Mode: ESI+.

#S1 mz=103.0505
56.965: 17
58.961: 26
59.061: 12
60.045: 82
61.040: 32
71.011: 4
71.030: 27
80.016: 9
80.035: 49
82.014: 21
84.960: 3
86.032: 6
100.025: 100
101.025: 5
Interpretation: Ion formula probably C3H7N2O2+. The call may need more than this one scan. Much of the strong signal is not assigned to this ion. Retention time: 1400 s.

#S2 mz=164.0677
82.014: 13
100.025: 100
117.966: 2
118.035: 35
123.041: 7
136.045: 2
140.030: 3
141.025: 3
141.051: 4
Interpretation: Reads as magnesium adduct ion (MgC6H10N3O+). Retention time: 1400 s.

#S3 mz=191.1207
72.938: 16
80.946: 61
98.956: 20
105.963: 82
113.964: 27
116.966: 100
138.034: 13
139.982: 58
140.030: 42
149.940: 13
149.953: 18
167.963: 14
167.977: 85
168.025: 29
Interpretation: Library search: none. Formula: undetermined. Retention time: 1400 s.

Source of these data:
Organism: Arabidopsis thaliana
Mass spectrometer: Q Exactive
Study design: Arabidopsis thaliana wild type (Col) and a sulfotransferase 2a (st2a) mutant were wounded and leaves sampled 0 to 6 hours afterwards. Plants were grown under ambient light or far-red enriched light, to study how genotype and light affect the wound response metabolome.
Material: leaves
Extract: methanol-water (1:1)
Treatment: wounding
Method: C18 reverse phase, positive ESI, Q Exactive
Genotype: sulfotransferase 2a mutant
Setting: ambient light
Time: 6 h after wounding
Title: Athaliana WT mutant 0-6h positive mode
MassIVE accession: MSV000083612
